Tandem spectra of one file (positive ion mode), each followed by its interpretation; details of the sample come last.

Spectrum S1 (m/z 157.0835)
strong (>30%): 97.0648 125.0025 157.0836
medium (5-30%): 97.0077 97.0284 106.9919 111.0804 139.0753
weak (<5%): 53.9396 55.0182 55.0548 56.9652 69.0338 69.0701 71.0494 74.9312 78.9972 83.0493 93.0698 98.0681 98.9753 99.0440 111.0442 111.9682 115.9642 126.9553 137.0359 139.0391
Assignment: Best ion formula, uncertain: C6H14NaO3+. This scan alone may not settle the call. It comes off at 0.6 min.

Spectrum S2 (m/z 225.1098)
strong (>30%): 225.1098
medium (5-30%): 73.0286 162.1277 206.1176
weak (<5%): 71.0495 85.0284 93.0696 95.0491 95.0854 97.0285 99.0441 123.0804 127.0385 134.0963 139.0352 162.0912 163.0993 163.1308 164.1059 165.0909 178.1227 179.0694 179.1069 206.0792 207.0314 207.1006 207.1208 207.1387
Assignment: Best ion formula, uncertain: C10H18NaO4+. This scan alone may not settle the call. It comes off at 0.6 min.

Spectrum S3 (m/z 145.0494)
strong (>30%): 71.0494 [C4H7O+] 84.9598 85.0285 [C4H5O2+] 99.0440 [C5H7O2+] 122.0192
medium (5-30%): 55.0183 [C3H3O+] 57.0339 [C3H5O+] 69.0338 [C4H5O+] 81.0336 [C5H5O+] 81.0700 97.0284 [C5H5O2+] 102.9702 127.0389 [C6H7O3+] 127.0753 145.0495 [C6H9O4+ (precursor)]
weak (<5%): 56.9653 61.0288 73.0285 83.0129 [C4H3O2+] 97.0076 99.0803 100.0472 109.0284 [C6H5O2+] 109.0648 120.9807 121.9661
Assignment: Best ion formula, uncertain: C6H9O4+. Estimated probability 0.88. It comes off at 0.7 min.

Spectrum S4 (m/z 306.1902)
strong (>30%): 85.0285 [C4H5O2+] 87.0442 [C4H7O2+] 127.0388 [C6H7O3+] 207.1019 [C12H15O3+]
medium (5-30%): 61.8884 66.9590 86.0967 [C5H12N+] 93.0699 [C7H9+] 99.0441 [C5H7O2+] 129.1018 145.0496 [C6H9O4+] 155.0323 160.0978 165.0914 [C10H13O2+] 225.1115 [C12H17O4+] 243.1235 [C12H19O5+] 253.1065 261.7892 268.7750
Assignment: Best ion formula, uncertain: C14H28NO6+. Estimated probability 0.76. It comes off at 0.7 min.
Possible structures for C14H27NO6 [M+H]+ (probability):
  amiprilose, CN(C)CCCOC1C(C(O)CO)OC2OC(C)(C)OC21 (0.13)
  none of these (0.87)

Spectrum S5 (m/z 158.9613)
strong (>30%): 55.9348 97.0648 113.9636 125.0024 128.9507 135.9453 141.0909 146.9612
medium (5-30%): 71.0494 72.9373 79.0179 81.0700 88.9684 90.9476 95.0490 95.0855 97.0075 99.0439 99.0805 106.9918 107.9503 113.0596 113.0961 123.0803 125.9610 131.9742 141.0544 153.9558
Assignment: Likely inorganic or metal-containing ion. Estimated probability 0.80. It comes off at 0.7 min.

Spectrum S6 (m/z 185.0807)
strong (>30%): 84.9598 85.0284 [C4H5O2+] 85.0648 [C5H9O+] 97.0647 [C6H9O+] 109.0648 [C7H9O+] 121.0647 [C8H9O+] 125.0597 [C7H9O2+] 139.0753 [C8H11O2+]
medium (5-30%): 55.0183 [C3H3O+] 79.0543 [C6H7+] 93.0698 [C7H9+] 95.0491 [C6H7O+] 95.0855 [C7H11+] 98.0601 107.0855 [C8H11+] 111.0804 [C7H11O+] 113.0960 [C7H13O+] 114.0549 117.9797 125.0960 138.0912 141.0546 [C7H9O3+] 149.0596 [C9H9O2+] 149.0961 153.0547 [C8H9O3+] 166.0859 167.0703 [C9H11O3+] 167.1066
Assignment: C9H13O4+; most likely C9H12O4 as [M+H]+. No structure assigned. Estimated probability 0.73. It comes off at 0.7 min.

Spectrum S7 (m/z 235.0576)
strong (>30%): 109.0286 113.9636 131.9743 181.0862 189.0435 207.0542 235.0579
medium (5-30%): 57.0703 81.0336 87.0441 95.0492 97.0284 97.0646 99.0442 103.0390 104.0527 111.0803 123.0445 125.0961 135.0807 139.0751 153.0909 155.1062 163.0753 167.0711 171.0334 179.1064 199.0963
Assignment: Best ion formula, uncertain: C10H12NaO5+. This ion alone may not settle the call. Much of the strong signal is not assigned to this ion. It comes off at 0.7 min.

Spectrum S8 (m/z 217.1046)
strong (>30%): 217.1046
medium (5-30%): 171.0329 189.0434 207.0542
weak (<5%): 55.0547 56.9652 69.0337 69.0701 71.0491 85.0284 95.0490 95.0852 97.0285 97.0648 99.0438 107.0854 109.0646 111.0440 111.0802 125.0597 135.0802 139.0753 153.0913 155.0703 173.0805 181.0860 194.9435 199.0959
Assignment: Best ion formula, uncertain: C9H14N4NaO+. This scan alone may not settle the call. It comes off at 0.8 min.

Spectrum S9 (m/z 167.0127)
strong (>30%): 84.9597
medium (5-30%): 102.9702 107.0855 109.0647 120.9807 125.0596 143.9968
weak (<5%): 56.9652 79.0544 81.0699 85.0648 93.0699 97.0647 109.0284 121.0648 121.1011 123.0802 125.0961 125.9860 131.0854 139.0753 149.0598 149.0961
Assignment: Probably not a sample metabolite as such: calcium adduct ion, CaC5H7N2O2+. Estimated probability 0.83. It comes off at 0.8 min.

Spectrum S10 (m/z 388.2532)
strong (>30%): 89.0597 [C4H9O2+ (piece *CCOCCO)] 133.0859 [C6H13O3+ (piece *CCOCCOCCO)]
medium (5-30%): 177.1124 [C8H17O4+ (piece *CCOCCOCCOCCO)] 371.2284 [C16H35O9+]
weak (<5%): 72.0809 84.0443 86.0965 87.0441 [C4H7O2+] 194.8582 221.1384 224.7694 384.7851
Assignment: Likely Octaethylene glycol, OCCOCCOCCOCCOCCOCCOCCOCCO (C16H34O9, [M+NH4]+). Class: Organooxygen compounds. Estimated probability 0.90. It comes off at 0.8 min.
Possible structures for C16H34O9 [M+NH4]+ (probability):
  Octaethylene glycol, OCCOCCOCCOCCOCCOCCOCCOCCO (0.90)
  none of these (0.10)

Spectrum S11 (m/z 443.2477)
strong (>30%): 73.0286 [C3H5O2+] 89.0597 [C4H9O2+] 133.0859 [C6H13O3+]
medium (5-30%): 152.0568 177.1122 [C8H17O4+]
weak (<5%): 87.0442 136.0614 184.0729
Assignment: C19H39O11+; most likely C19H38O11 as [M+H]+. No structure assigned. Estimated probability 0.76. It comes off at 0.8 min.
Possible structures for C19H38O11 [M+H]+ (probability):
  O=COCCOCCOCCOCCOCCOCCOCCOCCOCCO (in silico) (0.17)
  O=C(O)CCOCCOCCOCCOCCOCCOCCOCCOCCO (0.05)
  none of these (0.78)

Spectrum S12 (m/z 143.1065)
strong (>30%): 71.0493 [C4H7O+] 84.9597 85.0648 [C5H9O+] 107.0854 [C8H11+] 125.0960 [C8H13O+]
medium (5-30%): 55.0546 [C4H7+] 57.0703 [C4H9+] 69.0337 [C4H5O+] 73.0649 [C4H9O+] 83.0492 [C5H7O+] 83.0855 [C6H11+] 97.1011 [C7H13+] 102.9701 143.1065 [C8H15O2+ (precursor)]
weak (<5%): 56.9651 59.0495 67.0545 [C5H7+] 69.0701 72.0526 79.0179 79.0543 81.0699 [C6H9+] 97.0646 108.0887 120.0235 120.9806 125.0231
Assignment: C8H15O2+; most likely C8H14O2 as [M+H]+. No structure assigned. Estimated probability 0.89. It comes off at 0.8 min.

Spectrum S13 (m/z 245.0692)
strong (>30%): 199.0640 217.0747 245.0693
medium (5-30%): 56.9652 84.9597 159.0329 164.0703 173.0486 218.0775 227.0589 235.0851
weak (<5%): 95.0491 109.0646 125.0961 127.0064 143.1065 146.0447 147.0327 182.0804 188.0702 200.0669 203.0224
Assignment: Likely metal adduct ion. Estimated probability 0.85. It comes off at 0.8 min.

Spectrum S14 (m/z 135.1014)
strong (>30%): 73.0650 [C4H9O+ (piece *CCOCC)]
medium (5-30%): 56.9652 59.0496 [C3H7O+] 73.0286 [C3H5O2+] 79.0545 89.0597 [C4H9O2+] 95.0490 107.0491 107.0856
weak (<5%): 55.0547 57.0340 74.0683 91.0544 93.0699 97.9915
Assignment: Likely 2-(2-Ethoxyethoxy)ethanol, CCOCCOCCO (C6H14O3, [M+H]+). Class: Organooxygen compounds. Estimated probability 0.76. It comes off at 0.9 min.
Possible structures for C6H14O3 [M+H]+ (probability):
  2-(2-Ethoxyethoxy)ethanol, CCOCCOCCO (0.76)
  none of these (0.24)

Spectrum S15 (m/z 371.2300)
strong (>30%): 89.0597 [C4H9O2+] 133.0859 [C6H13O3+]
medium (5-30%): 73.0286 [C3H5O2+] 87.0441 [C4H7O2+] 177.1123 [C8H17O4+] 327.2009 [C14H31O8+]
weak (<5%): 131.0710 245.0702 371.2285 [C16H35O9+ (precursor)]
Assignment: Likely Octaethylene glycol, OCCOCCOCCOCCOCCOCCOCCOCCO or a close isomer (C16H34O9, [M+H]+). Estimated probability 0.77. It comes off at 0.9 min.
Possible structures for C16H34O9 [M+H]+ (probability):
  Octaethylene glycol, OCCOCCOCCOCCOCCOCCOCCOCCO (0.46)
  none of these (0.54)

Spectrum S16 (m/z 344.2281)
strong (>30%): 89.0597 [C4H9O2+ (piece *CCOCCO)] 133.0858 [C6H13O3+ (piece *CCOCCOCCO)] 183.0991 327.2009 [C14H31O8+]
medium (5-30%): 72.0810 105.0334 [C7H5O+] 116.0705 163.0754 [C10H11O2+] 177.1120 [C8H17O4+ (piece *CCOCCOCCOCCO)] 181.0494 184.1021 203.0225 221.0336 327.1121
weak (<5%): 70.0654 87.0441 107.0699 164.0789 199.0635 217.0743 239.1490 328.2045
Assignment: Likely heptaethylene glycol, OCCOCCOCCOCCOCCOCCOCCO (C14H30O8, [M+NH4]+). Class: Organooxygen compounds. Estimated probability 0.79. It comes off at 0.9 min.
Possible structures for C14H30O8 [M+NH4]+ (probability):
  heptaethylene glycol, OCCOCCOCCOCCOCCOCCOCCO (0.79)
  none of these (0.21)

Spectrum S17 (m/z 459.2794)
strong (>30%): 89.0597 [C4H9O2+] 133.0859 [C6H13O3+]
medium (5-30%): 73.0286 [C3H5O2+] 87.0441 [C4H7O2+] 177.1123 [C8H17O4+]
weak (<5%): 131.0708 447.3474
Assignment: [M+H]+ of C20H42O11; best candidate, uncertain: decaethylene glycol, OCCOCCOCCOCCOCCOCCOCCOCCOCCOCCO. Class: Organooxygen compounds. Estimated probability 0.67. It comes off at 0.9 min.
Possible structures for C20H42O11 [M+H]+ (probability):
  decaethylene glycol, OCCOCCOCCOCCOCCOCCOCCOCCOCCOCCO (0.67)
  none of these (0.33)

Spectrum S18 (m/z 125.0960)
strong (>30%): 55.0547 [C4H7+] 83.0492 [C5H7O+] 84.9597 107.0854 [C8H11+] 125.0960 [C8H13O+ (precursor)]
medium (5-30%): 55.0183 [C3H3O+] 56.9652 69.0338 [C4H5O+] 69.0702 [C5H9+] 79.0544 [C6H7+] 81.0700 [C6H9+] 83.0856 [C6H11+] 91.0542 [C7H7+] 97.0647 [C6H9O+] 102.9702 105.0699 109.0647 [C7H9O+]
weak (<5%): 97.0283 97.1011 [C7H13+] 108.0887 120.9808
Assignment: Best ion formula, uncertain: C8H13O+. May be an in-source fragment. Estimated probability 0.89. It comes off at 0.9 min.

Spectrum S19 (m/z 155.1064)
strong (>30%): 72.9373 95.0491 [C6H7O+] 95.0855 [C7H11+] 97.0648 [C6H9O+] 113.9637 131.9742 155.1066 [C9H15O2+ (precursor)]
medium (5-30%): 56.9652 67.0545 [C5H7+] 71.0494 [C4H7O+] 81.0337 [C5H5O+] 81.0700 [C6H9+] 85.0649 [C5H9O+] 90.9477 93.0699 [C7H9+] 99.0441 [C5H7O2+] 109.0285 109.0648 [C7H9O+] 109.1012 [C8H13+] 111.0803 [C7H11O+] 112.0757 113.0594 [C6H9O2+] 127.0755 [C7H11O2+] 137.0596 137.0960 [C9H13O+] 140.0469 149.9616 153.0307
Assignment: C9H15O2+; most likely C9H14O2 as [M+H]+. No structure assigned. Estimated probability 0.83. It comes off at 0.9 min.

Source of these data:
Source given for the study: environmental samples
Instrument: Q Exactive
Preparation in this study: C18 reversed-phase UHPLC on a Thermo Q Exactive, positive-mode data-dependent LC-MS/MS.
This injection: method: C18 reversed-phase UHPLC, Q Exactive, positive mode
Study: EMP 500 Metabolomics
Keywords: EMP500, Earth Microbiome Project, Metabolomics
